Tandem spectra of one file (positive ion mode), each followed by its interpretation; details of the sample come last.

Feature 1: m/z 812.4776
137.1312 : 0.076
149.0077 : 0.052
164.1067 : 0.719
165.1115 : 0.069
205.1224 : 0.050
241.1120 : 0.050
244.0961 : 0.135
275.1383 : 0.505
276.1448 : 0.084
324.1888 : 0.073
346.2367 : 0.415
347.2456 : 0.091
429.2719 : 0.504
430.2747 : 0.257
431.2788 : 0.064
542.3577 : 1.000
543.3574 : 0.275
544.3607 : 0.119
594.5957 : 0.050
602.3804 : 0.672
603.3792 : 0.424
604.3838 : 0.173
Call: Tentatively Majusculamide D, CCCCC(C)CC(C)C(=O)N(C)C(Cc1ccc(OC)cc1)C(=O)NC(C(=O)N(C)C(C(=O)N1CC(O)CC1C(=O)N1C(=O)C=CC1C)C(C)C)C(C)OC(C)=O or a related isomer (C43H65N5O10, [M+H]+). Retention time: 5.9 min.
Chance of each structure for C43H65N5O10 [M+H]+: Majusculamide D, CCCCC(C)CC(C)C(=O)N(C)C(Cc1ccc(OC)cc1)C(=O)NC(C(=O)N(C)C(C(=O)N1CC(O)CC1C(=O)N1C(=O)C=CC1C)C(C)C)C(C)OC(C)=O (8%) | CCCCC(C)CC(C)C(=O)N(C)C(Cc1ccc(OC)cc1)C(=O)NC(=O)C(C(C)OC(C)=O)N(C)C(C(=O)N1CC(O)CC1C(=O)N1C(=O)C=CC1C)C(C)C (4%) | not listed (88%)

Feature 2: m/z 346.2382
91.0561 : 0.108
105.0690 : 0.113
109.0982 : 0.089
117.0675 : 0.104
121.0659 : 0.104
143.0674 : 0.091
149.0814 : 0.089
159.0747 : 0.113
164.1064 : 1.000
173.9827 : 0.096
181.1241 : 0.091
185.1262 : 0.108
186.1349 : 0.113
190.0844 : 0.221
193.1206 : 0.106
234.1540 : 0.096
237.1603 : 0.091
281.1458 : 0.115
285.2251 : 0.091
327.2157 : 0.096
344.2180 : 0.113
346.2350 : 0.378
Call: Best ion formula, uncertain: C21H32NO3+. Retention time: 5.6 min.

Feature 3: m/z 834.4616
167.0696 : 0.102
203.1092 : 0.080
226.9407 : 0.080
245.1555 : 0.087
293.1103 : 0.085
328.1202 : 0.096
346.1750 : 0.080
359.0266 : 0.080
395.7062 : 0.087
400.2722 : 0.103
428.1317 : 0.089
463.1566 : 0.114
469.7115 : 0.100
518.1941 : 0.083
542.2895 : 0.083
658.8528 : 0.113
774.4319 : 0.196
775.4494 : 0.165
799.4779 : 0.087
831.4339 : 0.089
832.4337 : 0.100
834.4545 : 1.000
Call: Losses from the precursor: C2H4O2 to 774.4319. Ion C43H65N5NaO10+, likely [M+Na]+ of C43H65N5O10; structure open. This ion alone may not settle the call. Retention time: 5.8 min.

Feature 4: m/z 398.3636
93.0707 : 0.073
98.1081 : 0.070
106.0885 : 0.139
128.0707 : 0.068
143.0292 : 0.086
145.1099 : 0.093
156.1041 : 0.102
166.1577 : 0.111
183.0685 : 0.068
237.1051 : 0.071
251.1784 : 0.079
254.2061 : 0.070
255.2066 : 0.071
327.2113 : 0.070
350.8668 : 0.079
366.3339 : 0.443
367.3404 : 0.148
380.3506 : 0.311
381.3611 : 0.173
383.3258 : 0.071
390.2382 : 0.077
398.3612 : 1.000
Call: Losses from the precursor: H2O to 380.3506, CH4O to 366.3339. Main product ions: 380.3506 C24H46NO2+, 366.3339 C23H44NO2+, 166.1577 C11H20N+, 93.0707 C7H9+. Best ion formula, uncertain: C24H48NO3+. Retention time: 9.2 min.

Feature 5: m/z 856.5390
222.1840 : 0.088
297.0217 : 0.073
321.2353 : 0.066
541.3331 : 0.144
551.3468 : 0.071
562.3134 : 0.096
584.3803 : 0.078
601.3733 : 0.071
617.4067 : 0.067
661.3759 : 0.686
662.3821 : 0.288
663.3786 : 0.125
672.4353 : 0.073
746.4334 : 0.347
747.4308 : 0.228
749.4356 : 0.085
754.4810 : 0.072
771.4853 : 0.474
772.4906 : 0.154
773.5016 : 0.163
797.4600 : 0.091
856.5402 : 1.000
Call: Losses from the precursor: C3H9N to 797.4600. Best ion formula, uncertain: C44H75N5NaO10+. This scan alone may not settle the call. Retention time: 6.9 min.

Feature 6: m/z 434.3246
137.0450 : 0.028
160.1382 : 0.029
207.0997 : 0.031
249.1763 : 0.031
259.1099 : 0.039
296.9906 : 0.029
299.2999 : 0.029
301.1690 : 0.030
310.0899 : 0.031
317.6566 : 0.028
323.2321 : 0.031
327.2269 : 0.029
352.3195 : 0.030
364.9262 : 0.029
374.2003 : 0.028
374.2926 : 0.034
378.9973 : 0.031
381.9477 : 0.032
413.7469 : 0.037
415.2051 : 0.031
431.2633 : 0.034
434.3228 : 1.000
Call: Best ion formula, uncertain: C24H45NNaO4+. This ion alone may not settle the call. Retention time: 9.1 min.

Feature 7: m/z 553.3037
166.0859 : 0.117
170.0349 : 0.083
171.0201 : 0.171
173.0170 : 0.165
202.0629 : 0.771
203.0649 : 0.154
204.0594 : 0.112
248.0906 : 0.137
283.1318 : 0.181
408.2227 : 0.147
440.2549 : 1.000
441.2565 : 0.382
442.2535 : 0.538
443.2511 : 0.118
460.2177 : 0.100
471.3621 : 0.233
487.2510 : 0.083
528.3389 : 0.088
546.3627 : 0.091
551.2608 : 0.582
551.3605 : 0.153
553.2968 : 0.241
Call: Fragment formulas: 440.2549 C24H39ClNO4+, 173.0170 C11H6Cl+. Best ion formula, uncertain: C29H46ClN2O6+. Retention time: 7.5 min.
Chance of each structure for C29H45ClN2O6 [M+H]+: Malyngamide A, CCCCCCCC(CC=CCCC(=O)N(C)CC(=CCl)CC(=CC(=O)N1CC(OC)=CC1=O)OC)OC (38%) | not listed (62%)

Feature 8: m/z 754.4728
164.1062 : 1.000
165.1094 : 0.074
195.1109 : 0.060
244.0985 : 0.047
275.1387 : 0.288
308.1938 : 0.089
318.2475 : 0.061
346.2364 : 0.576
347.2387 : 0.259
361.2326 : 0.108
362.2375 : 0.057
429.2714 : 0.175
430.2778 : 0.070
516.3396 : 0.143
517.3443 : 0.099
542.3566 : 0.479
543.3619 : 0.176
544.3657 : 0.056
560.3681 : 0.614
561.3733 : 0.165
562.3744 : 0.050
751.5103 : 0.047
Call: Assigned ions: 275.1387 C15H19N2O3+, 164.1062 C10H14NO+. Best ion formula, uncertain: C41H64N5O8+. Likely class: Peptidomimetics. Retention time: 6.1 min.

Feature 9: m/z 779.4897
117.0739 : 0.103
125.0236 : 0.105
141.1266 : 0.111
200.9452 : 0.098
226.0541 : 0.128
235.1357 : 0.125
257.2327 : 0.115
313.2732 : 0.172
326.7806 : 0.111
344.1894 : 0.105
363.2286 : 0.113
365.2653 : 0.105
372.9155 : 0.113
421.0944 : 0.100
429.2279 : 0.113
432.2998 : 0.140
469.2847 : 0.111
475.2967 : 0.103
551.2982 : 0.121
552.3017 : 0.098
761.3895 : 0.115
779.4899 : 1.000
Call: Best ion formula, uncertain: C38H76KO13+. This ion alone may not settle the call. Retention time: 8.4 min.

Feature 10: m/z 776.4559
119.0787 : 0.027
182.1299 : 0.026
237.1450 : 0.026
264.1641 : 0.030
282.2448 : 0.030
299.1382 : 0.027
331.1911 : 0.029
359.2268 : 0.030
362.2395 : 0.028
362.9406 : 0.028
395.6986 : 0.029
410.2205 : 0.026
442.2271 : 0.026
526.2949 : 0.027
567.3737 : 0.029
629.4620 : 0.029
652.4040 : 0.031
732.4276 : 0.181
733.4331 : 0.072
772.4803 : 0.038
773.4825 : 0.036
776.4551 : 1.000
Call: Best ion formula, uncertain: C41H63N5NaO8+. This ion alone may not settle the call. Retention time: 6.0 min.

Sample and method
Species: Cyanobacteria
Acquired on: maXis
Study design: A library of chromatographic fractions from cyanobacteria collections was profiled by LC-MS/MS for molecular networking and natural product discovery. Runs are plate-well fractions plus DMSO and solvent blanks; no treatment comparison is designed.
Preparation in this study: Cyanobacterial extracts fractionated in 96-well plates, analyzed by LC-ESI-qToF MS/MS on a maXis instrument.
Method: LC-ESI-qToF MS/MS, maXis
Study: Cyanobacteria
Accession: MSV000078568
